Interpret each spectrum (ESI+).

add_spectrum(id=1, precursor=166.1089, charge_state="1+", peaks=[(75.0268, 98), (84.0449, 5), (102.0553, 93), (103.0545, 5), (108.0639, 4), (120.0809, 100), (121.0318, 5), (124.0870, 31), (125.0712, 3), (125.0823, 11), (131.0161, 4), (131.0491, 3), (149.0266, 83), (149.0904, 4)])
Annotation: The ion is C7H12N5+. This scan alone may not settle the call. Some main peaks are unassigned, so the spectrum may be mixed. Elutes at 64 s.

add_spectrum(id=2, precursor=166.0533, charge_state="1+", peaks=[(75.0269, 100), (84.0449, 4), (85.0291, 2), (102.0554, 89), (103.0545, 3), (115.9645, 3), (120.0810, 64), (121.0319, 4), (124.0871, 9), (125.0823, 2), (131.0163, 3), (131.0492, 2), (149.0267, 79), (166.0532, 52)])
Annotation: [M+H]+ of C5H11NO3S, probably Methionine sulfoxide, C[S+]([O-])CCC(N)C(=O)O. Estimated probability 0.70. Elutes at 66 s.
Chance of each structure for C5H11NO3S [M+H]+: Methionine sulfoxide, C[S+]([O-])CCC(N)C(=O)O: 0.70; other: 0.30
Peaks: 166.0532 C5H12NO3S+ precursor; 149.0267 C5H9O3S+ (NH3 lost); 121.0319 C4H9O2S+ (CH3NO lost); 102.0554 C4H8NO2+ from *CCC(N)C(=O)O; 75.0269 C3H7S+ (C2H5NO3 lost)

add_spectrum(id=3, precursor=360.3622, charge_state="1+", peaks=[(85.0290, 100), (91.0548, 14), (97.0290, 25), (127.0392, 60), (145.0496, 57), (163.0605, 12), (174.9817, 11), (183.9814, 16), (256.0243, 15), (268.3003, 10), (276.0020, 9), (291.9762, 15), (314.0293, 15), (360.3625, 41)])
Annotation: Small ions: 127.0392 C6H7O3+, 97.0290 C5H5O2+, 91.0548 C7H7+, 85.0290 C4H5O2+. Elutes at 65 s.

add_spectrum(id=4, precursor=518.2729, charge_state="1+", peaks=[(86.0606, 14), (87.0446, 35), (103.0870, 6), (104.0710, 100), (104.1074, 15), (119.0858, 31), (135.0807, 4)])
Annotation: Small ions: 119.0858 C9H11+, 104.1074 C5H14NO+, 104.0710 C4H10NO2+, 103.0870 C4H11N2O+, 87.0446 C4H7O2+, 86.0606 C4H8NO+. Elutes at 47 s.

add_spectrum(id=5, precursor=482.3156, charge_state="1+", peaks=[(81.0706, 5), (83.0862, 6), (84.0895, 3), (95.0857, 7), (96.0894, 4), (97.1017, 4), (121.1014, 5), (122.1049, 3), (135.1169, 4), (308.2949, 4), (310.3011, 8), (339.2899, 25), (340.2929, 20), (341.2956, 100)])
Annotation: Best ion formula, uncertain: C23H47NO7P+. The selected precursor is its M+2 isotope peak. Elutes at 347 s.

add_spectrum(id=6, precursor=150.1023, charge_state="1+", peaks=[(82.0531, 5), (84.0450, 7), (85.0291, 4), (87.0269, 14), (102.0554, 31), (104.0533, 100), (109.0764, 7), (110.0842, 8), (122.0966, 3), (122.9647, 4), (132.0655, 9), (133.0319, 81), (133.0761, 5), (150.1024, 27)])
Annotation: The ion is C8H12N3+. This scan alone may not settle the call. Some main peaks are unassigned, so the spectrum may be mixed. Elutes at 64 s.

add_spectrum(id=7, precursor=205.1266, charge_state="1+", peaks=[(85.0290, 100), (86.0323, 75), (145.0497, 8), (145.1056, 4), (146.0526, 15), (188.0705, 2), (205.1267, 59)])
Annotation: The ion is C9H18NO4+. Likely class: Carboxylic acids and derivatives. The selected precursor is its M+1 isotope peak. Estimated probability 0.98. Elutes at 52 s.

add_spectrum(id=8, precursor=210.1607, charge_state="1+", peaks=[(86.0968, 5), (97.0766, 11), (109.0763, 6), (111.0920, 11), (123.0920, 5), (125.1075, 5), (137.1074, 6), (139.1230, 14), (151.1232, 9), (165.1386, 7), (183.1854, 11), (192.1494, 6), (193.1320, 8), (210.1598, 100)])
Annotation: Ranked ion formulas (unconfirmed): C11H20N3O+ (66% of fragment height). The first would be C11H19N3O as [M+H]+. Assuming C11H20N3O+: fragment formulas: 192.1494 C11H18N3+, 165.1386 C10H17N2+, 151.1232 C9H15N2+, 139.1230 C8H15N2+, 137.1074 C8H13N2+, 125.1075 C7H13N2+, 123.0920 C7H11N2+, 111.0920 C6H11N2+, 109.0763 C6H9N2+, 97.0766 C5H9N2+, 86.0968 C5H12N+. Elutes at 20 s.

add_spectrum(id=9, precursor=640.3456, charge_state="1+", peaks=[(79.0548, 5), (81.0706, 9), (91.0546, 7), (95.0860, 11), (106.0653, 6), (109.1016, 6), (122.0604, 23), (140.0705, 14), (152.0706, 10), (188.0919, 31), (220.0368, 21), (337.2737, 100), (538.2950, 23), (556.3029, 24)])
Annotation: C29H55NO12P+; most likely C29H54NO12P as [M+H]+. No structure assigned. Estimated probability 0.92. Elutes at 307 s.
Chance of each structure for C29H54NO12P [M+H]+: CCCCCC=CCC=CCCCCCCCC(=O)OCC(O)COP(=O)(O)OCCNCC1(O)OCC(O)C(O)C1O: 0.39; CCCCCC=CCC=CCCCCCCCC(=O)OC(CO)COP(=O)(O)OCCNCC1(O)OCC(O)C(O)C1O: 0.27; Hexosyl LPE 18:2, CCCCCC=CCC=CCCCCCCCC(=O)OC(CO)COP(=O)(O)OCCNC1OC(CO)C(O)C(O)C1O: 0.06; other: 0.28
Peaks: 538.2950 C28H45NO7P+; 220.0368 C11H8O5+•; 188.0919 C8H14NO4+; 152.0706 C8H10NO2+; 140.0705 C7H10NO2+; 122.0604 C7H8NO+; 109.1016 C8H13+; 106.0653 C7H8N+; 95.0860 C7H11+; 91.0546 C7H7+; 81.0706 C6H9+; 79.0548 C6H7+

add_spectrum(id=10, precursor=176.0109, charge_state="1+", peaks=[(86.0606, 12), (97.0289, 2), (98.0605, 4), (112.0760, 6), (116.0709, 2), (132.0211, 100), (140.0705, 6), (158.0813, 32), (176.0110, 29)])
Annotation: Best ion formula, uncertain: C7H7KNO2+. Another ion of the same compound would help confirm this. Estimated probability 0.75. Elutes at 43 s.
Peaks: 176.0110 C7H7KNO2+ precursor; 132.0211 C6H7KN+ (CO2 lost)

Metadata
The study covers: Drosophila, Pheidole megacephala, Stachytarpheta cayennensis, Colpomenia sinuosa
Mass spectrometer: Q Exactive
Sample metadata: latitude and longitude as deposited: 21.63 N, 158.05 W; material: insect; method: C18 reverse phase, positive mode, Q Exactive; extract: methanol-water (4:1)
Dataset: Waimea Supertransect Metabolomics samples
